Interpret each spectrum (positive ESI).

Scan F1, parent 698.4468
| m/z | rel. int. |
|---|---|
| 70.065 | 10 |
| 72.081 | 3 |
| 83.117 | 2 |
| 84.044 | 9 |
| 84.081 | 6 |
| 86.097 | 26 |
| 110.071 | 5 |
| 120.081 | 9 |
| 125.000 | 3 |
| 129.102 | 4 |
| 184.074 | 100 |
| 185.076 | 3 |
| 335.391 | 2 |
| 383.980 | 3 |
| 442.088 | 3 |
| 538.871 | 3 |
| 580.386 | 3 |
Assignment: Fragments with one fitting formula: 120.081 C8H10N+, 86.097 C5H12N+, 84.081 C5H10N+, 84.044 C4H6NO+, 70.065 C4H8N+. No confident formula. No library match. RT 7.1 min.

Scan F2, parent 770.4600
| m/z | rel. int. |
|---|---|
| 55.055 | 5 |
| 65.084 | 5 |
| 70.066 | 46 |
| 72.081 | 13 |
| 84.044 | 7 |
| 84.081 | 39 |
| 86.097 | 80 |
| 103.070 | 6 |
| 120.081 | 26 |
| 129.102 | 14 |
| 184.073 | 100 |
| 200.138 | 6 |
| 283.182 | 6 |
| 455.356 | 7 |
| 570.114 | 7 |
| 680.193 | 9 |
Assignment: Fragments with one fitting formula: 129.102 C6H13N2O+, 120.081 C8H10N+, 86.097 C5H12N+, 84.081 C5H10N+, 84.044 C4H6NO+, 72.081 C4H10N+, 70.066 C4H8N+, 55.055 C4H7+. Commonly read as 120.081 (phenylalanine immonium), 84.081 (lysine or pipecolate immonium), 70.066 (proline immonium), though other structures fit. No confident formula. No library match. RT 7.1 min.

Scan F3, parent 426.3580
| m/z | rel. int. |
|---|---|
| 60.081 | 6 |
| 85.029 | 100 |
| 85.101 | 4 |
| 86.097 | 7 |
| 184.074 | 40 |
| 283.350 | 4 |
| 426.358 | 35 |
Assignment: Fragments with one fitting formula: 86.097 C5H12N+, 85.029 C4H5O2+, 60.081 C3H10N+. Commonly read as 85.029 (the acylcarnitine marker), though other structures fit. No confident formula. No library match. RT 7.1 min.

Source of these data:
Sample origin: Mus musculus
Instrument: Q Exactive
Study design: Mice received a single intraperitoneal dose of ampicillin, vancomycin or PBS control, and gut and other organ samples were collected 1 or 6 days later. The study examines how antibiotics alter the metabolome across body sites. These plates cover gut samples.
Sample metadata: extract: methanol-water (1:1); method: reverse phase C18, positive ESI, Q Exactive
Study: ABX 3D Mouse Plates 1-16
Repository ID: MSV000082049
